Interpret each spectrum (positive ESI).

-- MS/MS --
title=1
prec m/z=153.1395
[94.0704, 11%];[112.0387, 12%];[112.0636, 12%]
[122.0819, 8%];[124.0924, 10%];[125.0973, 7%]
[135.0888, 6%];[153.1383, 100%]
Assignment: Best ion formula, uncertain: C9H17N2+. A better scan would help confirm this. Elutes at 759 s.

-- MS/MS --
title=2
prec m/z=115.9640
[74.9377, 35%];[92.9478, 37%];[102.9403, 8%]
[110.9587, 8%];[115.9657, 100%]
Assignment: Reads as inorganic or metal-containing ion. Elutes at 758 s.

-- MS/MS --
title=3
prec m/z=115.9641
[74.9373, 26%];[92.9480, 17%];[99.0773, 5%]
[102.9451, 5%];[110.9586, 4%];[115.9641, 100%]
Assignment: Reads as inorganic or metal-containing ion. Elutes at 755 s.

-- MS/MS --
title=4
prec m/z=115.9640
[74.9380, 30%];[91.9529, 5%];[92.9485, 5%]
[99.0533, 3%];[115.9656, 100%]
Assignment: Reads as inorganic or metal-containing ion. A better scan would help confirm this. Elutes at 756 s.

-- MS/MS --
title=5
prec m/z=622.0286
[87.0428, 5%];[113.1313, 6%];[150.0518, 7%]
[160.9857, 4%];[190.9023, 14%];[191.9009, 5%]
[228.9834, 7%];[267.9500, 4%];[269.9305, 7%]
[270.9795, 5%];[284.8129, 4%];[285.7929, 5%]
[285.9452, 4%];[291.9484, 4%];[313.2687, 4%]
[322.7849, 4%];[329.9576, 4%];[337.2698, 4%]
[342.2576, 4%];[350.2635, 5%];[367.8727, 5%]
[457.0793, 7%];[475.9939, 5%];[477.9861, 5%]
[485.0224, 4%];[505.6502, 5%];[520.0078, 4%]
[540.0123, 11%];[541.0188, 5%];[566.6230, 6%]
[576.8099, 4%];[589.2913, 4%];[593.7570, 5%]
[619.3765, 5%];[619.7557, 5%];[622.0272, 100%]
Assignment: By mass alone: 113.1313 C8H17+, 87.0428 C4H7O2+. Elutes at 763 s.

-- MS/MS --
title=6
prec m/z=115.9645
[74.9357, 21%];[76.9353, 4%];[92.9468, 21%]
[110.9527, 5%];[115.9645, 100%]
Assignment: Reads as inorganic or metal-containing ion. Elutes at 759 s.

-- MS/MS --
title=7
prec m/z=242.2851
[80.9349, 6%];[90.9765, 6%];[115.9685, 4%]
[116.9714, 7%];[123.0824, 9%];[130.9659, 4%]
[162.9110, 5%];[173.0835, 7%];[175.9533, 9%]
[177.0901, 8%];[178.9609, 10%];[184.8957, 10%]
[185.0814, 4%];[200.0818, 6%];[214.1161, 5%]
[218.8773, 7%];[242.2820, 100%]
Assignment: Best ion formula, uncertain: C16H36N+. A better scan would help confirm this. Elutes at 767 s.

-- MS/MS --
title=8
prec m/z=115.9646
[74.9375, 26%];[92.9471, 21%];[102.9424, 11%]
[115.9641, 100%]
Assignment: Likely nickel adduct ion: NiC2H4NO+. Elutes at 752 s.

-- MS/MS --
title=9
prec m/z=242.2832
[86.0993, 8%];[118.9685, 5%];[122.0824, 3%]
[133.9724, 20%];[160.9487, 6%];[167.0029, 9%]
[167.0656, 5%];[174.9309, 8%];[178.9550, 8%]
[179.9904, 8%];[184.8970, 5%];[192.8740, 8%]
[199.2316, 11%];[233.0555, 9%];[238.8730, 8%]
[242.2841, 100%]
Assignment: Best ion formula, uncertain: C16H36N+. A better scan would help confirm this. Elutes at 764 s.

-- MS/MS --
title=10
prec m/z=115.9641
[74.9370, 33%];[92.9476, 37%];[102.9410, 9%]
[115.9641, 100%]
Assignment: Reads as inorganic or metal-containing ion. Elutes at 763 s.

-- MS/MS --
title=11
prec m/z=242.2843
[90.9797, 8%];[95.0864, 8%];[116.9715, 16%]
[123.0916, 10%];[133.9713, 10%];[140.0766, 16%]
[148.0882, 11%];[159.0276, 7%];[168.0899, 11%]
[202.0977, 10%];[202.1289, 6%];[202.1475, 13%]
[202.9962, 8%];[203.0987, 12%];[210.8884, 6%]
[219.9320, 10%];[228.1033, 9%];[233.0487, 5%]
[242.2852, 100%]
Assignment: Best ion formula, uncertain: C16H36N+. Elutes at 766 s.

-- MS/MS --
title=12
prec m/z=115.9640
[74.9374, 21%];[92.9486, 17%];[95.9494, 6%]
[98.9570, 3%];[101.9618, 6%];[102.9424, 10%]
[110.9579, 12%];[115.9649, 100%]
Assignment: Reads as inorganic or metal-containing ion. Elutes at 760 s.

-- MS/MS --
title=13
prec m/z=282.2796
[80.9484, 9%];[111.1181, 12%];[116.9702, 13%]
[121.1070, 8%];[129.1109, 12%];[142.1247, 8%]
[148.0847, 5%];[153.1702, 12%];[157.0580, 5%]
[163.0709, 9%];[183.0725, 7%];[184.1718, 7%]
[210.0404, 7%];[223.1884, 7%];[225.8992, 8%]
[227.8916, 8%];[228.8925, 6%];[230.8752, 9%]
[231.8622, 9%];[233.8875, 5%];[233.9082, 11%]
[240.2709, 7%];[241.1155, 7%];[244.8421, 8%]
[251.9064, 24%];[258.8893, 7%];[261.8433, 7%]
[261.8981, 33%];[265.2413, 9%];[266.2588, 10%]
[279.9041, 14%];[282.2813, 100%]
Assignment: Best ion formula, uncertain: C18H36NO+. Some main peaks are unassigned, so the spectrum may be mixed. Elutes at 750 s.

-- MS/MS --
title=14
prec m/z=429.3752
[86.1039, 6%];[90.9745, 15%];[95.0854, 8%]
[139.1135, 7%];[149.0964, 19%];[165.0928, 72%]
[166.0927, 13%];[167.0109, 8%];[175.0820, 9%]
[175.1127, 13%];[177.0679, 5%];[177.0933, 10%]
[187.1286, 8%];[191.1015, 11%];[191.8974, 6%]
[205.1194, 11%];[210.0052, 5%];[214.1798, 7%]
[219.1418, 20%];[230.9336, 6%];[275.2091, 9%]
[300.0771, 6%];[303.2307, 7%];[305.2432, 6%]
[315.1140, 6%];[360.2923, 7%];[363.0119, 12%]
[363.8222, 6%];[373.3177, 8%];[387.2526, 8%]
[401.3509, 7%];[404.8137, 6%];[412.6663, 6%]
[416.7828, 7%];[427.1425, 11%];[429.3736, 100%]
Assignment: Composition C29H49O2+; not identified further. A better scan would help confirm this. Some main peaks are unassigned, so the spectrum may be mixed. Elutes at 765 s.

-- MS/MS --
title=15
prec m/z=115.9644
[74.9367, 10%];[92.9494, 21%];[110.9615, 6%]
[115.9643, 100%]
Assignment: Reads as inorganic or metal-containing ion. Elutes at 752 s.

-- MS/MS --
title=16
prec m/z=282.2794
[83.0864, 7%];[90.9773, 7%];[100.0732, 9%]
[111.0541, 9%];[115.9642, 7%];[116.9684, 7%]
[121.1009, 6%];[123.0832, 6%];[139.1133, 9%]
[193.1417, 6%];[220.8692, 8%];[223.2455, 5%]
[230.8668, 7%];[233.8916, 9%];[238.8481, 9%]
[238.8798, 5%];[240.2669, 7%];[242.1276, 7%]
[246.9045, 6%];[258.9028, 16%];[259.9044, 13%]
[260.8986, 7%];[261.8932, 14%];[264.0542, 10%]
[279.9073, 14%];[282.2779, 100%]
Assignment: Best ion formula, uncertain: C18H36NO+. Elutes at 766 s.

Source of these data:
Species: Citrus sinensis
Instrument: maXis 4G
Preparation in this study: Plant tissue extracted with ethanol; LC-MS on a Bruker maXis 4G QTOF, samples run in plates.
Strain: Ruby Red
Health: Sick
Material: Leaf
Hlb disease rating: 4
Genotype: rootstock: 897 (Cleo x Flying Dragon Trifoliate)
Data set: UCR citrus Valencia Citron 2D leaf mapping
